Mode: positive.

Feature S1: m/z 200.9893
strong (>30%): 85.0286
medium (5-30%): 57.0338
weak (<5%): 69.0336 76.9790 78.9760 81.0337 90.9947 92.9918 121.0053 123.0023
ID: No confident formula. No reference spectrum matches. RT = 720 s

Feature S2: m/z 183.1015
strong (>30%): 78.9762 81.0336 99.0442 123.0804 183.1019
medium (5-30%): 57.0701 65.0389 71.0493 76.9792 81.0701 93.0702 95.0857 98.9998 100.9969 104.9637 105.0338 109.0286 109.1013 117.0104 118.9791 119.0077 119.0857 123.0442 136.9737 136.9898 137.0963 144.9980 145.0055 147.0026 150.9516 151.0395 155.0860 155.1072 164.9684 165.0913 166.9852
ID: Precursor loses H2O to 165.0913, CH2O2 to 137.0963, C2H4O2 to 123.0804, C2H2O3 to 109.1013. Tentative formulas, best first: C10H15O3+ (57% of fragment height). The first would be C10H14O3 as [M+H]+. Under C10H15O3+: main product ions: 165.0913 C10H13O2+, 155.1072 C9H15O2+, 137.0963 C9H13O+, 123.0804 C8H11O+, 123.0442 C7H7O2+, 119.0857 C9H11+, 109.1013 C8H13+, 109.0286 C6H5O2+, 105.0338 C7H5O+, 99.0442 C5H7O2+, 95.0857 C7H11+, 93.0702 C7H9+, 81.0701 C6H9+, 81.0336 C5H5O+, 71.0493 C4H7O+, 65.0389 C5H5+, 57.0701 C4H9+. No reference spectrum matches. RT = 725 s

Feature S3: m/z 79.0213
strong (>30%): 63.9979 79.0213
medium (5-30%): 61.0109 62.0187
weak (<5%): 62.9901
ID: [M+H]+ of C2H6OS: Dimethyl sulfoxide, C[S+](C)[O-]. Confidence 0.90. RT = 727 s.
Peak formulas, by exact mass: 61.0109 C2H5S+ (loss of H2O); 79.0213 C2H7OS+ precursor
Structure candidates for C2H6OS [M+H]+, most likely first: Dimethyl sulfoxide, C[S+](C)[O-]: 0.90; something else: 0.10

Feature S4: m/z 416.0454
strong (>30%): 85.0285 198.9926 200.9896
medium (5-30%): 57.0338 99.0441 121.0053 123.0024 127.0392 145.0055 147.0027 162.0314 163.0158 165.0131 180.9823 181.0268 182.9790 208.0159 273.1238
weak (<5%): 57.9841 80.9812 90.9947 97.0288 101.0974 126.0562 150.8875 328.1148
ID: Best ion formula, uncertain: C12H23Cl3NO8+. The selected precursor is its M+2 isotope peak. Confidence 0.81. RT = 728 s

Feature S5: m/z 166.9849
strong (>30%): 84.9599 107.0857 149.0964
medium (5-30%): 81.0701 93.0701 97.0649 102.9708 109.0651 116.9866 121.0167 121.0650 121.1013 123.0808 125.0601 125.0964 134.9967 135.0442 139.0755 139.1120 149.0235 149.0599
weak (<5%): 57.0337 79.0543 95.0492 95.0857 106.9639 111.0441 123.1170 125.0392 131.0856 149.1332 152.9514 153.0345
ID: No confident formula. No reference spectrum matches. RT = 726 s

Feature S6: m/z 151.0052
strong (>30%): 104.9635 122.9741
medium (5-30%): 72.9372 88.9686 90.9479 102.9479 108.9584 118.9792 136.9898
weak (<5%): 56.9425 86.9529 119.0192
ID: Reads as inorganic or metal-containing ion. Confidence 0.80. RT = 722 s

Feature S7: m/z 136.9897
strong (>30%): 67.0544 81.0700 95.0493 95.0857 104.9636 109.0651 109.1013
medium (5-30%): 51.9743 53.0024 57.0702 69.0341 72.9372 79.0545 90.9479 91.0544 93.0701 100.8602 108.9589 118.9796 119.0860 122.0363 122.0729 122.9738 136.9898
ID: Likely iron adduct ion: FeC2H9O3+. This scan alone may not settle the call. Confidence 0.95. RT = 735 s

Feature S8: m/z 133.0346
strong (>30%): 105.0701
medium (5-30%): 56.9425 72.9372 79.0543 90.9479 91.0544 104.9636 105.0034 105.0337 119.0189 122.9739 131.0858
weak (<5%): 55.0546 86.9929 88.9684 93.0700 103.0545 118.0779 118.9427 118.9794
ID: No confident formula. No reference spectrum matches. RT = 732 s

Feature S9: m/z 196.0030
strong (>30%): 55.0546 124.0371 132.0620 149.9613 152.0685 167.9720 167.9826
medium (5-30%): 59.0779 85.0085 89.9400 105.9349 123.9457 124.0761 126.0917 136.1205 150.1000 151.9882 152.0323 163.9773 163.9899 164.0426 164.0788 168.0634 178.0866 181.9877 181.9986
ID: Likely iron adduct ion: FeC4H12O5+. Confidence 0.97. RT = 731 s

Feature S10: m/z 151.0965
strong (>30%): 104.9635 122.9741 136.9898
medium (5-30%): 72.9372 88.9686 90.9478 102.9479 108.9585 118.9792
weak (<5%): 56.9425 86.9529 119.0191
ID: C6H15O4+; most likely C6H14O4 as [M+H]+. No structure assigned. Much of the strong signal is not assigned to this ion. RT = 733 s

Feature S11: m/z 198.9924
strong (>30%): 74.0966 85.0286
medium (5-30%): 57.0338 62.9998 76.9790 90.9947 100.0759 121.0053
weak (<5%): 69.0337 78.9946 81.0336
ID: Small ions: 57.0338 C3H5O+. No confident formula. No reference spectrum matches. RT = 720 s

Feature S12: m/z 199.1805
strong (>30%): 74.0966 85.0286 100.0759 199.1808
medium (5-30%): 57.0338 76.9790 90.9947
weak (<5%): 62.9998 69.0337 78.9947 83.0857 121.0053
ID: C11H23N2O+; most likely C11H22N2O as [M+H]+. No structure assigned. Class: Organic carbonic acids and derivatives. Confidence 0.86. RT = 725 s.
Peak formulas, by exact mass: 57.0338 C3H5O+; 74.0966 C4H12N+; 100.0759 C5H10NO+ (loss of C6H13N); 199.1808 C11H23N2O+ precursor
Structure candidates for C11H22N2O [M+H]+, most likely first: 3-cyclohexyl-1,1-diethylurea, CCN(CC)C(=O)NC1CCCCC1: 0.38; 1,1-diethyl-3-(3-methylcyclopentyl)urea, CCN(CC)C(=O)NC1CCC(C)C1: 0.04; 3-(2-cyclopropylpropan-2-yl)-1,1-diethylurea, CCN(CC)C(=O)NC(C)(C)C1CC1: 0.04; something else: 0.54

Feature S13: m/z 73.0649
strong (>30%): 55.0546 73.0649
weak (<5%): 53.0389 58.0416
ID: C4H9O+; most likely C4H8O as [M+H]+. No structure assigned. Class: Organooxygen compounds. Confidence 0.95. RT = 730 s.
Peak formulas, by exact mass: 55.0546 C4H7+ (loss of H2O); 73.0649 C4H9O+ precursor
Structure candidates for C4H8O [M+H]+, most likely first: Butanone, CCC(C)=O: 0.47; 2-methylpropanal, CC(C)C=O: 0.11; something else: 0.42

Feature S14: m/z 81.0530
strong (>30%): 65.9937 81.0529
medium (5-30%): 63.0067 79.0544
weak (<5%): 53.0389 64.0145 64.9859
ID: Best ion formula, uncertain: C5H6N+. The selected precursor is its M+1 isotope peak. RT = 721 s

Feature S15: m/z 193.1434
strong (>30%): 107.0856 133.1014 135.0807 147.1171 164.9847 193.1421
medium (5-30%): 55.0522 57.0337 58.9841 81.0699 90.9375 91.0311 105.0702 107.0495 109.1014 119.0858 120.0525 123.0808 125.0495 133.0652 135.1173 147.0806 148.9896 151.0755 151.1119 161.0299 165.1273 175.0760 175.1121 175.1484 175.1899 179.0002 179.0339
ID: Best ion formula, uncertain: C9H21O4+. This scan alone may not settle the call. RT = 726 s

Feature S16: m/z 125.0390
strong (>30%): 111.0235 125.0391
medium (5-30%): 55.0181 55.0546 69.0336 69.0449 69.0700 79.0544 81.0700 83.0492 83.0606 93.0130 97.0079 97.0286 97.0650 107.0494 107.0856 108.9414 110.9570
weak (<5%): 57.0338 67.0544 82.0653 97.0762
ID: Precursor loses C2H4 to 97.0079. No confident formula. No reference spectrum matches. RT = 726 s

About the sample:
Acquired on: Q Exactive HF
Setting: river, Luxembourg monitoring
Method: LC-HRMS Q Exactive HF, positive mode
Material: river surface water
Extract: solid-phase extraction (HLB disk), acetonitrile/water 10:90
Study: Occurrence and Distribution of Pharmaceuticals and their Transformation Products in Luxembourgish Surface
